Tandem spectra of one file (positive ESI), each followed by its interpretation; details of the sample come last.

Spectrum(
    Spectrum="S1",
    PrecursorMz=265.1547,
    peaks=[(100.076, 11, "C5H10NO+"), (103.055, 6, "C8H7+"), (120.081, 100, "C8H10N+"), (121.084, 8), (131.049, 4), (149.060, 2), (166.087, 23, "C9H12NO2+ loss of C5H9NO"), (167.090, 2)]
)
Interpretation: Tentatively 2-(5-aminopentanoylamino)-3-phenylpropanoic acid, NCCCCC(=O)NC(Cc1ccccc1)C(=O)O or a related isomer (C14H20N2O3, [M+H]+). Class: Carboxylic acids and derivatives. Estimated probability 0.52. tR 85 s.
Chance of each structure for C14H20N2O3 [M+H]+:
  2-(5-aminopentanoylamino)-3-phenylpropanoic acid, NCCCCC(=O)NC(Cc1ccccc1)C(=O)O 20%
  2-(4-aminopentanoylamino)-3-phenylpropanoic acid, CC(N)CCC(=O)NC(Cc1ccccc1)C(=O)O 11%
  2-[(4-amino-2-methylbutanoyl)amino]-3-phenylpropanoic acid, CC(CCN)C(=O)NC(Cc1ccccc1)C(=O)O 4%
  none of these 65%

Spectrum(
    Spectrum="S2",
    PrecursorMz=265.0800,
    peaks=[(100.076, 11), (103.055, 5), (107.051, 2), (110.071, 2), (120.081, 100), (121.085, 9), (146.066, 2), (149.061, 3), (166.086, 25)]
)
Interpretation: Tentative formulas, best first: C10H12F3N2O3+ 0.57. If right, neutral C10H11F3N2O3, [M+H]+. If C10H12F3N2O3+: fragments: 166.086 C9H12NO2+, 120.081 C8H10N+, 100.076 C5H10NO+. tR 91 s.

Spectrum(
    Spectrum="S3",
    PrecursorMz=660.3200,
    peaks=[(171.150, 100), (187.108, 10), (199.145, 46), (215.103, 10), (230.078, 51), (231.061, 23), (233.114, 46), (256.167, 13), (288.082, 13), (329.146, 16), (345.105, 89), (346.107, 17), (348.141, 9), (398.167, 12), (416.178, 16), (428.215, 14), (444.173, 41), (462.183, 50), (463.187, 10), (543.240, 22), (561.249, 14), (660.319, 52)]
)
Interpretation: Small ions: 171.150 C9H19N2O+. tR 196 s.

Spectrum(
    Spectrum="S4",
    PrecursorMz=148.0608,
    peaks=[(84.045, 100, "C4H6NO+ loss of CH2O2 + H2O"), (84.081, 5), (85.028, 3), (85.048, 4), (86.060, 19, "C4H8NO+ loss of CH2O3"), (87.044, 12, "C4H7O2+ loss of CH3NO2"), (87.064, 2), (102.054, 3), (130.050, 3), (146.093, 4), (146.117, 7)]
)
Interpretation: Likely glutamic acid, NC(CCC(=O)O)C(=O)O (C5H9NO4, [M+H]+). Class: Carboxylic acids and derivatives. Estimated probability 0.87. tR 35 s.
Chance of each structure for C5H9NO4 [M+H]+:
  glutamic acid, NC(CCC(=O)O)C(=O)O 87%
  none of these 13%

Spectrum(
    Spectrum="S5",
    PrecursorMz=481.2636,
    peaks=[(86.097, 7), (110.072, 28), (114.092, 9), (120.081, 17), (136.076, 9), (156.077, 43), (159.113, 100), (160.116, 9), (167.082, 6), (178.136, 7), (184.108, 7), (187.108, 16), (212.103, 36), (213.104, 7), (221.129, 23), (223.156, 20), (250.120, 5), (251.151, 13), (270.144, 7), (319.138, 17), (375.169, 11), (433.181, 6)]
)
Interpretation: Small ions: 159.113 C7H15N2O2+, 156.077 C6H10N3O2+, 136.076 C8H10NO+, 120.081 C8H10N+, 114.092 C6H12NO+, 86.097 C5H12N+. Possible markers: 120.081 (phenylalanine immonium). tR 217 s.

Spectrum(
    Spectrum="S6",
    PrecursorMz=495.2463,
    peaks=[(86.097, 42, "C5H12N+"), (102.056, 11, "C4H8NO2+"), (110.072, 10, "C5H8N3+"), (120.081, 26, "C8H10N+"), (133.061, 13, "C4H9N2O3+"), (136.076, 100, "C8H10NO+"), (137.080, 11), (157.134, 11, "C8H17N2O+"), (166.087, 30, "C9H12NO2+"), (173.129, 14, "C8H17N2O2+"), (183.114, 22, "C9H15N2O2+"), (187.072, 10, "C7H11N2O4+"), (203.103, 23, "C8H15N2O4+"), (213.089, 11, "C9H13N2O4+"), (215.141, 18), (219.134, 18, "C9H19N2O4+"), (231.102, 14, "C14H15O3+"), (249.161, 86, "C14H21N2O2+"), (250.164, 13), (277.118, 21, "C14H17N2O4+"), (277.156, 39, "C15H21N2O3+"), (278.159, 12)]
)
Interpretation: Tentative composition C23H35N4O8+. Estimated probability 0.59. tR 215 s.

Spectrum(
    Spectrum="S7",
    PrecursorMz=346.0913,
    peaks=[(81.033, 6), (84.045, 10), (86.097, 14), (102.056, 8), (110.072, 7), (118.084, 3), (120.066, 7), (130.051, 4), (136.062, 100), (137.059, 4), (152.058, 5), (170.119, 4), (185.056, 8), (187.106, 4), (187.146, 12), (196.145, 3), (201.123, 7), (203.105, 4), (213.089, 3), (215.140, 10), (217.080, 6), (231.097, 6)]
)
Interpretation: Small ions: 120.066 C4H10NO3+, 102.056 C4H8NO2+, 86.097 C5H12N+, 84.045 C4H6NO+. tR 60 s.

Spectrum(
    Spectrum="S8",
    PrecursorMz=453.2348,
    peaks=[(84.044, 3), (86.097, 7, "C5H12N+"), (110.072, 7, "C5H8N3+"), (114.093, 7), (120.081, 100, "C8H10N+"), (121.083, 6), (129.104, 4), (136.076, 4), (141.104, 3), (156.077, 4), (159.113, 58, "C7H15N2O2+"), (160.117, 6), (181.095, 7), (187.108, 18, "C8H15N2O3+"), (188.111, 3), (199.110, 4), (201.123, 4, "C9H17N2O3+"), (219.147, 3), (229.155, 18, "C11H21N2O3+"), (235.109, 3), (249.125, 7), (267.134, 16, "C13H19N2O4+")]
)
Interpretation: Likely formula C21H32N4O7 ([M+H]+, ion C21H33N4O7+). Estimated probability 0.90. tR 212 s.
Chance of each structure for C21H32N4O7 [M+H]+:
  CC(C)C(NC(=O)C(N)CO)C(=O)NC(Cc1ccccc1)C(=O)NC(C(=O)O)C(C)O (in silico) 13%
  none of these 87%

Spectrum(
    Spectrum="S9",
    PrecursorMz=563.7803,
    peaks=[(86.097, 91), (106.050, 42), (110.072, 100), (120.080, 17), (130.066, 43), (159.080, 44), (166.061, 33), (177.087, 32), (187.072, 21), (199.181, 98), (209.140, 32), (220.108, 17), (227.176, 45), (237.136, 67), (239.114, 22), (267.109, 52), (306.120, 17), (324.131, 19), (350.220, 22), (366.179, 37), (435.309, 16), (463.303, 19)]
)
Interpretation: Small ions: 130.066 C9H8N+, 120.080 C8H10N+, 106.050 C3H8NO3+, 86.097 C5H12N+. Possible markers: 130.066 (indole methylene), 120.080 (phenylalanine immonium), 86.097 (leucine or isoleucine immonium). tR 219 s.

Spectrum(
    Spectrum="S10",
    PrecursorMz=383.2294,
    peaks=[(86.097, 9, "C5H12N+"), (96.082, 21, "C6H10N+"), (101.072, 11, "C4H9N2O+"), (110.071, 10, "C5H8N3+"), (120.081, 21, "C8H10N+"), (125.109, 11), (129.066, 9, "C5H9N2O2+"), (129.100, 9), (153.103, 47, "C8H13N2O+"), (154.105, 8), (166.085, 15), (169.133, 100, "C9H17N2O+"), (170.138, 11), (171.076, 26, "C7H11N2O3+"), (173.091, 9), (181.098, 37, "C9H13N2O2+"), (189.086, 11, "C7H13N2O4+"), (197.129, 16, "C10H17N2O2+"), (217.081, 9), (281.112, 8), (286.179, 11), (383.228, 28, "precursor")]
)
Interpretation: Tentative composition C18H31N4O5+. Estimated probability 0.54. tR 194 s.

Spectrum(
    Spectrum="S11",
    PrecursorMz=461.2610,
    peaks=[(84.045, 7, "C4H6NO+"), (86.096, 86, "C5H12N+"), (102.055, 19, "C4H8NO2+"), (120.081, 14, "C8H10N+"), (128.107, 11, "C7H14NO+"), (129.102, 8, "C6H13N2O+"), (132.102, 22, "C6H14NO2+"), (136.077, 9, "C8H10NO+"), (173.128, 20, "C8H17N2O2+"), (183.113, 28, "C9H15N2O2+"), (185.092, 12, "C8H13N2O3+"), (197.129, 44, "C10H17N2O2+"), (201.124, 15, "C9H17N2O3+"), (203.103, 29, "C8H15N2O4+"), (213.088, 12, "C9H13N2O4+"), (215.140, 97, "C10H19N2O3+"), (216.143, 16), (219.134, 17, "C9H19N2O4+"), (231.097, 23, "C9H15N2O5+"), (243.135, 100, "C11H19N2O4+"), (244.139, 14), (312.156, 7, "C14H22N3O5+")]
)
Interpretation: Likely formula C20H36N4O8 ([M+H]+, ion C20H37N4O8+). A better scan would help confirm this. Estimated probability 0.92. tR 206 s.
Chance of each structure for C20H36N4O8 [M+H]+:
  CC(C)CC(NC(=O)C(CCC(=O)O)NC(=O)C(NC(=O)C(N)C(C)C)C(C)O)C(=O)O (in silico) 8%
  CCC(C)C(NC(=O)C(CCC(=O)O)NC(=O)C(NC(=O)C(N)C(C)C)C(C)O)C(=O)O (in silico) 6%
  none of these 86%

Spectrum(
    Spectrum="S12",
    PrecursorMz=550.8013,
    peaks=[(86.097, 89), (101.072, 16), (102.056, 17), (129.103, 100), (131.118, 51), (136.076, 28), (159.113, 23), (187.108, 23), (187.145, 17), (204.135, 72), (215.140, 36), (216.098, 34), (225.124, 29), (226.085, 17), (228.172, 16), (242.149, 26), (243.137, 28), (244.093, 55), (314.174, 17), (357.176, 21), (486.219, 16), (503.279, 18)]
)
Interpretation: Small ions: 136.076 C8H10NO+, 131.118 C6H15N2O+, 129.103 C6H13N2O+, 102.056 C4H8NO2+, 101.072 C4H9N2O+, 86.097 C5H12N+. Possible markers: 136.076 (tyrosine immonium), 86.097 (leucine or isoleucine immonium). tR 207 s.

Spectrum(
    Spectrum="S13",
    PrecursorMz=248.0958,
    peaks=[(79.055, 10, "C6H7+"), (81.070, 21, "C6H9+"), (82.074, 4), (85.010, 9, "C4H5S+"), (86.097, 3), (88.040, 7, "C3H6NO2+"), (97.065, 4), (99.026, 5, "C5H7S+"), (109.065, 11, "C7H9O+"), (110.072, 4), (111.066, 3), (113.043, 23, "C6H9S+"), (127.076, 37, "C7H11O2+"), (128.083, 3), (129.036, 3), (131.053, 3), (141.037, 6, "C7H9OS+"), (143.054, 10), (159.047, 100, "C7H11O2S+ loss of C3H7NO2"), (160.051, 9), (161.045, 3), (178.134, 3)]
)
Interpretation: Tentative composition C10H18NO4S+. Class: Carboxylic acids and derivatives. Estimated probability 0.65. tR 222 s.

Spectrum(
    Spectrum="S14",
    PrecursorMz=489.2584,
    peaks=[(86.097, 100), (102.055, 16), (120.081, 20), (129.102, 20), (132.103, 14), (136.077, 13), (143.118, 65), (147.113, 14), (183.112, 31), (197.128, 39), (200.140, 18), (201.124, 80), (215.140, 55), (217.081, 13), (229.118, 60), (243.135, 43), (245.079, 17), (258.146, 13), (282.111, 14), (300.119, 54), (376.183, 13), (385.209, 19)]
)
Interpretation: Small ions: 147.113 C6H15N2O2+, 120.081 C8H10N+, 102.055 C4H8NO2+, 86.097 C5H12N+. Possible markers: 120.081 (phenylalanine immonium), 86.097 (leucine or isoleucine immonium). tR 219 s.

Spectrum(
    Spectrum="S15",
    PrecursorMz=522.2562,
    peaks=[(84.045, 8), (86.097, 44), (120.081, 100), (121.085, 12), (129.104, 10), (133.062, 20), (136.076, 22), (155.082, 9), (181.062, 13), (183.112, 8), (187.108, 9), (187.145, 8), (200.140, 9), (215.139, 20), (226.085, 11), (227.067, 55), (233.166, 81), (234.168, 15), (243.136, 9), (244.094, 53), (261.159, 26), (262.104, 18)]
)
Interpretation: Small ions: 120.081 C8H10N+, 86.097 C5H12N+, 84.045 C4H6NO+. Possible markers: 120.081 (phenylalanine immonium), 86.097 (leucine or isoleucine immonium). tR 205 s.

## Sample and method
Source: Kyphosus
Acquired on: maXis
Preparation in this study: Digesta homogenized in 50% MeOH/H2O (1:20 w/v), extracted at 4 C, dried, reconstituted with sulfadimethoxine internal standard. Kinetex polar C18 column, water/acetonitrile with 0.1% formic acid, Bruker maXis HD qToF, ESI positive, DDA.
This injection: extract: 50% MeOH/H2O; method: polar C18, ESI positive, DDA, maXis HD; gut section: midgut 2; material: gut digesta
Project: Fishgut Samples from Kona June 2019
